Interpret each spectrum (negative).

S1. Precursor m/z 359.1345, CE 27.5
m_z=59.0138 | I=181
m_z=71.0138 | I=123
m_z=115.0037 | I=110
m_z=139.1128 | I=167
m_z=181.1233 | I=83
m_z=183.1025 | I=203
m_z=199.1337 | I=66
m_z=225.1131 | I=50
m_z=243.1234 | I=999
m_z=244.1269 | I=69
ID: Ion C16H23O9-, likely [M-H]- of C16H24O9; structure open.

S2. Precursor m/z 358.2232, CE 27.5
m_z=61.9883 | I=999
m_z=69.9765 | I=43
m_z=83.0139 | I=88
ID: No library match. Formula candidates: C18H32NO6- (63% of fragment height). By mass alone: 83.0139 C4H3O2-.

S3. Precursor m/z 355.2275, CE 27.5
m_z=122.0373 | I=115 | ion=C7H6O2-•
m_z=135.0451 | I=245 | ion=C8H7O2-
m_z=149.0971 | I=97 | ion=C10H13O-
m_z=161.0970 | I=126 | ion=C11H13O-
m_z=163.1127 | I=612 | ion=C11H15O-
m_z=164.0840 | I=168 | ion=C10H12O2-•
m_z=165.0926 | I=86 | ion=C10H13O2-
m_z=177.0919 | I=761 | ion=C11H13O2-
m_z=178.0999 | I=211 | ion=C11H14O2-•
m_z=179.1075 | I=804 | ion=C11H15O2-
m_z=191.1079 | I=108 | ion=C12H15O2-
m_z=193.0871 | I=76 | ion=C11H13O3-
m_z=298.1570 | I=515
m_z=337.2172 | I=514 | ion=C23H29O2-
m_z=338.2208 | I=101
m_z=340.2038 | I=999
m_z=341.2065 | I=142
m_z=355.2275 | I=993 | ion=precursor
ID: Ion C23H31O3-, likely [M-H]- of C23H32O3; structure open. (p = 0.99).

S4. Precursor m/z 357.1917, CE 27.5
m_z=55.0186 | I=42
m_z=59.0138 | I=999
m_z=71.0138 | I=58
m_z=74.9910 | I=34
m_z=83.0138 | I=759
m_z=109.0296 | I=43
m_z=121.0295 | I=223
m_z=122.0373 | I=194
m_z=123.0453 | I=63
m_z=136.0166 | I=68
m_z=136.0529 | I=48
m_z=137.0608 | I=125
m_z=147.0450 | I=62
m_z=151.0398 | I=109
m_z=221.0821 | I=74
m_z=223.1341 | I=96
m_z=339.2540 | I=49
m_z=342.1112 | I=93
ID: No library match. Formula candidates: C18H29O7- (74% of fragment height). If right, neutral C18H30O7, [M-H]-. Under C18H29O7-: main product ions: 223.1341 C13H19O3-, 151.0398 C8H7O3-, 147.0450 C9H7O2-, 137.0608 C8H9O2-, 123.0453 C7H7O2-, 121.0295 C7H5O2-, 109.0296 C6H5O2-, 83.0138 C4H3O2-, 71.0138 C3H3O2-, 59.0138 C2H3O2-, 55.0186 C3H3O-.

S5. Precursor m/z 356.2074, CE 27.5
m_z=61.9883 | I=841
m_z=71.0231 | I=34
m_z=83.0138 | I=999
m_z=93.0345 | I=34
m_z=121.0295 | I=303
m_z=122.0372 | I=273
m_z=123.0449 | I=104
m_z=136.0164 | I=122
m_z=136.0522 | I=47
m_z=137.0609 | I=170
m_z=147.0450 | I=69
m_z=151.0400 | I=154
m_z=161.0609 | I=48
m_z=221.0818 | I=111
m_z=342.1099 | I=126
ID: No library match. Formula candidates: C18H30NO6- (71% of fragment height). Under C18H30NO6-: fragments: 161.0609 C10H9O2-, 151.0400 C8H7O3-, 147.0450 C9H7O2-, 137.0609 C8H9O2-, 123.0449 C7H7O2-, 121.0295 C7H5O2-, 83.0138 C4H3O2-.

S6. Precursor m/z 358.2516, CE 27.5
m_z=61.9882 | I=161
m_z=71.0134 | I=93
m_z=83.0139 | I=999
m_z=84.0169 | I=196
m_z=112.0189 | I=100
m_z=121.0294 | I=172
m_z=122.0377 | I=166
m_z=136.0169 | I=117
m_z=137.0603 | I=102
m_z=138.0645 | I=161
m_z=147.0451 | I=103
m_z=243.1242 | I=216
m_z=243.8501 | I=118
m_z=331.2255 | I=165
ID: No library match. Formula candidates: C19H37NO3P- (49% of fragment height). By mass alone: 121.0294 C7H5O2-, 83.0139 C4H3O2-.

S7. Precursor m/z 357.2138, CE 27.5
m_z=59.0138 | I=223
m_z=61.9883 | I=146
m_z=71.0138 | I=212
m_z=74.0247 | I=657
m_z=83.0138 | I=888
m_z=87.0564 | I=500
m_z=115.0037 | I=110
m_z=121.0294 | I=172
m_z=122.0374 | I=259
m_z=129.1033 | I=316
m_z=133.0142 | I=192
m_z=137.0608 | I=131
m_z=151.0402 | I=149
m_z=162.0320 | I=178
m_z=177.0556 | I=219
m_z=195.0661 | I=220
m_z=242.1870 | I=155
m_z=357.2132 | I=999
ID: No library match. Formula: undetermined. By mass alone: 129.1033 C6H13N2O-, 121.0294 C7H5O2-, 115.0037 C4H3O4-, 87.0564 C3H7N2O-, 83.0138 C4H3O2-, 74.0247 C2H4NO2-, 71.0138 C3H3O2-, 59.0138 C2H3O2-.

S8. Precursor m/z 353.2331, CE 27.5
m_z=57.0343 | I=79 | ion=C3H5O-
m_z=59.0139 | I=100 | ion=C2H3O2-
m_z=69.0344 | I=62 | ion=C4H5O-
m_z=71.0137 | I=224 | ion=C3H3O2-
m_z=101.0608 | I=239 | ion=C5H9O2-
m_z=111.0814 | I=109 | ion=C7H11O-
m_z=115.0034 | I=80 | ion=C4H3O4-
m_z=139.1128 | I=185 | ion=C9H15O-
m_z=151.1126 | I=63 | ion=C10H15O-
m_z=168.1154 | I=174
m_z=169.1231 | I=410 | ion=C10H17O2-
m_z=183.1387 | I=233 | ion=C11H19O2-
m_z=191.0563 | I=62
m_z=233.1909 | I=79 | ion=C16H25O-
m_z=237.1494 | I=269 | ion=C14H21O3-
m_z=251.2011 | I=431
m_z=309.2430 | I=381
m_z=353.2331 | I=999 | ion=precursor
ID: The ion is C20H33O5-. (p = 0.98).

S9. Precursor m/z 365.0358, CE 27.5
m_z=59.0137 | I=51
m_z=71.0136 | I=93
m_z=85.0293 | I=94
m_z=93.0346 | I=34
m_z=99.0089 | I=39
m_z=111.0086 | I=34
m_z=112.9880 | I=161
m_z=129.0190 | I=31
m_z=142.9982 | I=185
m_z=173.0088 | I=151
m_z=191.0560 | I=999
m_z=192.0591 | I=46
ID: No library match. Formula: undetermined. By mass alone: 85.0293 C4H5O2-, 71.0136 C3H3O2-, 59.0137 C2H3O2-.

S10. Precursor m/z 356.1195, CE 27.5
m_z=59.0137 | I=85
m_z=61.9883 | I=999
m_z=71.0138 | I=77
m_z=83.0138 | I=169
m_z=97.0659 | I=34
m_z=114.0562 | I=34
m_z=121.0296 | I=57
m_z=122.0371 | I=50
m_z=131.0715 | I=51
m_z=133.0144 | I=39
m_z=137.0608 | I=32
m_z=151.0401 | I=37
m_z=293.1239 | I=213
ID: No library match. Formula candidates: C12H22NO11- (80% of fragment height). Under C12H22NO11-: main product ions: 131.0715 C6H11O3-, 121.0296 C7H5O2-, 83.0138 C4H3O2-, 71.0138 C3H3O2-, 59.0137 C2H3O2-.

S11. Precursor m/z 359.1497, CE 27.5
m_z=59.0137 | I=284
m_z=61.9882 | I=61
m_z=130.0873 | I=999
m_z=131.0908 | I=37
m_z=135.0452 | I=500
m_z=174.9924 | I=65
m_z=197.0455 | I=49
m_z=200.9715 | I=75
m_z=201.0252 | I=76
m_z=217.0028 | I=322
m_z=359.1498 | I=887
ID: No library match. Formula: undetermined. By mass alone: 130.0873 C6H12NO2-, 59.0137 C2H3O2-.

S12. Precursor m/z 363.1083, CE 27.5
m_z=59.0138 | I=170 | ion=C2H3O2-
m_z=61.9883 | I=83
m_z=71.0138 | I=626 | ion=C3H3O2-
m_z=79.0552 | I=47 | ion=C6H7-
m_z=96.9602 | I=67
m_z=115.0036 | I=368 | ion=C4H3O4-
m_z=121.0292 | I=63 | ion=C7H5O2-
m_z=133.0142 | I=356 | ion=C4H5O5-
m_z=133.0294 | I=166 | ion=C8H5O2-
m_z=134.0373 | I=412 | ion=C8H6O2-•
m_z=137.0244 | I=469 | ion=C7H5O3-
m_z=139.0400 | I=171 | ion=C7H7O3-
m_z=159.1179 | I=312 | ion=C12H15-
m_z=178.0270 | I=977 | ion=C9H6O4-•
m_z=179.0315 | I=61
m_z=203.1081 | I=81 | ion=C13H15O2-
m_z=247.0972 | I=999
m_z=248.1006 | I=82
ID: Ion C18H19O8-, likely [M-H]- of C18H20O8; structure open. Class: Cinnamic acids and derivatives. (p = 0.98).

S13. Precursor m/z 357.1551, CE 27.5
m_z=57.0345 | I=58 | ion=C3H5O-
m_z=59.0137 | I=32
m_z=71.0138 | I=140 | ion=C3H3O2-
m_z=83.0139 | I=44 | ion=C4H3O2-
m_z=87.0451 | I=222 | ion=C4H7O2-
m_z=101.0606 | I=43 | ion=C5H9O2-
m_z=115.0036 | I=116 | ion=C4H3O4-
m_z=133.0141 | I=81 | ion=C4H5O5-
m_z=153.0919 | I=90 | ion=C9H13O2-
m_z=241.1443 | I=999 | ion=C13H21O4-
m_z=242.1478 | I=84
ID: Best ion formula, uncertain: C17H25O8-. (p = 0.79).

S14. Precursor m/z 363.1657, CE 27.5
m_z=59.0138 | I=999 | ion=C2H3O2-
ID: Best ion formula, uncertain: C16H27O9-. (p = 0.89).

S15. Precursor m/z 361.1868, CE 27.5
m_z=59.0138 | I=999 | ion=C2H3O2-
m_z=71.0138 | I=261 | ion=C3H3O2-
m_z=85.0296 | I=55 | ion=C4H5O2-
m_z=89.0245 | I=74 | ion=C3H5O3-
m_z=101.0243 | I=105 | ion=C4H5O3-
m_z=113.0250 | I=44 | ion=C5H5O3-
m_z=115.0036 | I=65 | ion=C4H3O4-
m_z=121.0298 | I=40 | ion=C7H5O2-
m_z=165.0559 | I=49 | ion=C9H9O3-
m_z=183.1388 | I=140 | ion=C11H19O2-
m_z=185.1181 | I=417 | ion=C10H17O3-
m_z=199.1339 | I=106 | ion=C11H19O3-
m_z=209.1181 | I=719 | ion=C12H17O3-
m_z=210.1221 | I=55
m_z=227.1289 | I=80 | ion=C12H19O4-
m_z=245.1393 | I=732 | ion=C12H21O5-
m_z=246.1435 | I=51
m_z=361.1877 | I=851 | ion=precursor
ID: Ion C17H29O8-, likely [M-H]- of C17H30O8; structure open. (p = 0.89).

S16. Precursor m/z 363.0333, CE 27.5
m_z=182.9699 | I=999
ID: Reads as inorganic or metal-containing ion. (p = 0.65).

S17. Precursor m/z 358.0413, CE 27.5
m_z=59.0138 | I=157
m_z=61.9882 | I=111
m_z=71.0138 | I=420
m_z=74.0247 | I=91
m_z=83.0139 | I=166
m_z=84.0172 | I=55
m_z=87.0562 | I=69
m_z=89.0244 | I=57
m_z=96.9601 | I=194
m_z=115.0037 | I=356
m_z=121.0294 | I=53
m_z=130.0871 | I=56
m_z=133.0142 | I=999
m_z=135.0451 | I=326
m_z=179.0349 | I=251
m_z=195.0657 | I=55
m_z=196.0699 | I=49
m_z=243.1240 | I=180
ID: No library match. Formula: undetermined. By mass alone: 121.0294 C7H5O2-, 115.0037 C4H3O4-, 89.0244 C3H5O3-, 87.0562 C3H7N2O-, 83.0139 C4H3O2-, 74.0247 C2H4NO2-, 71.0138 C3H3O2-, 59.0138 C2H3O2-.

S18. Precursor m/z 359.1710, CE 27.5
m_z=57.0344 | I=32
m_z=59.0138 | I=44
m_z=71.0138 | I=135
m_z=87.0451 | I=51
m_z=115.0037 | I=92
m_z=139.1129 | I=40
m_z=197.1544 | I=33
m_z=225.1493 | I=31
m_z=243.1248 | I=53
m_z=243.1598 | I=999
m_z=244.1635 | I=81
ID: Ion C17H27O8-, likely [M-H]- of C17H28O8; structure open.

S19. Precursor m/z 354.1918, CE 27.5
m_z=59.0138 | I=106 | ion=C2H3O2-
m_z=61.9883 | I=999
m_z=127.0370 | I=52
m_z=154.9017 | I=62
m_z=155.8180 | I=54
m_z=253.0506 | I=318
ID: Best ion formula, uncertain: C18H28NO6-. (p = 0.78).

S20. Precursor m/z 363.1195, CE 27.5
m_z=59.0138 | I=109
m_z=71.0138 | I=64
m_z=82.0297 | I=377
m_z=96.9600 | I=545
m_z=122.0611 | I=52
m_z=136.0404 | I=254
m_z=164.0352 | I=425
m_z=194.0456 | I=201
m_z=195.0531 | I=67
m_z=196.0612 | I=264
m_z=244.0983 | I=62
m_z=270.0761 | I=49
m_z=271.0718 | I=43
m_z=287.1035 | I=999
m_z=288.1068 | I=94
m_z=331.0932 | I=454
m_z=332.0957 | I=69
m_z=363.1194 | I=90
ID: Ion C17H19N2O7-, likely [M-H]- of C17H20N2O7; structure open.

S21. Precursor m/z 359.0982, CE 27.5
m_z=59.0138 | I=999 | ion=C2H3O2-
m_z=71.0138 | I=590 | ion=C3H3O2-
m_z=73.0295 | I=83 | ion=C3H5O2-
m_z=85.0295 | I=176 | ion=C4H5O2-
m_z=89.0244 | I=375 | ion=C3H5O3-
m_z=96.9600 | I=74
m_z=101.0244 | I=318 | ion=C4H5O3-
m_z=113.0244 | I=250 | ion=C5H5O3-
m_z=119.0349 | I=139 | ion=C4H7O4-
m_z=122.0374 | I=97
m_z=153.0555 | I=95 | ion=C8H9O3-
m_z=182.0226 | I=87
m_z=182.0581 | I=173 | ion=C9H10O4-•
m_z=197.0453 | I=578 | ion=C9H9O5-
m_z=197.0818 | I=534 | ion=C10H13O4-
m_z=211.0611 | I=88 | ion=C10H11O5-
m_z=239.0560 | I=353 | ion=C11H11O6-
m_z=359.0975 | I=983 | ion=precursor
ID: Tentatively COc1cc(C(=O)OCC2OC(O)C(O)C(O)C2O)cc(OC)c1O or a related isomer (C15H20O10, [M-H]-). Class: Tannins. (p = 0.63).
Possible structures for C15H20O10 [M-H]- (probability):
COc1cc(C(=O)OCC2OC(O)C(O)C(O)C2O)cc(OC)c1O (63%)
none of these (37%)

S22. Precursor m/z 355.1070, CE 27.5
m_z=59.0138 | I=46 | ion=C2H3O2-
m_z=71.0138 | I=54 | ion=C3H3O2-
m_z=79.9574 | I=37
m_z=96.9601 | I=955 | ion=HO4S-
m_z=239.1289 | I=62
m_z=241.0023 | I=33
m_z=355.1068 | I=999 | ion=precursor
ID: Ion C13H23O9S-, likely [M-H]- of C13H24O9S; structure open. (p = 0.90).

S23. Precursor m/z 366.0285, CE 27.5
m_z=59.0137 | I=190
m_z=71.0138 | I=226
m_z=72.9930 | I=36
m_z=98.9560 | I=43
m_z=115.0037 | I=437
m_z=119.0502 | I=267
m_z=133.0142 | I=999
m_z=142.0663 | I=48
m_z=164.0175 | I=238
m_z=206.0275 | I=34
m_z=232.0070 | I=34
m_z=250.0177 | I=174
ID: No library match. Formula: undetermined. By mass alone: 119.0502 C8H7O-, 115.0037 C4H3O4-, 71.0138 C3H3O2-, 59.0137 C2H3O2-.

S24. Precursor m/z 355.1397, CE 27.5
m_z=71.0138 | I=168 | ion=C3H3O2-
m_z=71.0502 | I=57 | ion=C4H7O-
m_z=101.0607 | I=90 | ion=C5H9O2-
m_z=115.0037 | I=130 | ion=C4H3O4-
m_z=133.0140 | I=59 | ion=C4H5O5-
m_z=177.1286 | I=45 | ion=C12H17O-
m_z=195.1385 | I=36
m_z=239.1287 | I=999 | ion=C13H19O4-
m_z=240.1324 | I=95
ID: Ion C17H23O8-, likely [M-H]- of C17H24O8; structure open. (p = 0.75).

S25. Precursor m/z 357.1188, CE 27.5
m_z=59.0138 | I=999 | ion=C2H3O2-
m_z=61.9883 | I=221
m_z=71.0138 | I=105 | ion=C3H3O2-
m_z=83.0138 | I=201 | ion=C4H3O2-
m_z=93.0346 | I=187 | ion=C6H5O-
m_z=97.0656 | I=31
m_z=115.0038 | I=67 | ion=C4H3O4-
m_z=121.0294 | I=33
m_z=122.0372 | I=42
m_z=130.0875 | I=50
m_z=133.0142 | I=60 | ion=C4H5O5-
m_z=137.0606 | I=40 | ion=C8H9O2-
m_z=151.0396 | I=43 | ion=C8H7O3-
m_z=197.1185 | I=82 | ion=C11H17O3-
m_z=241.1086 | I=71 | ion=C12H17O5-
m_z=269.1135 | I=51
m_z=314.1352 | I=57
ID: Best ion formula, uncertain: C16H21O9-. (p = 0.66).

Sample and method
Source given for the study: Solanum nigrum
MS platform: Q Exactive
Dataset: Reference metabolome of Solanum nigrum, several tissues, redundant spectra removed
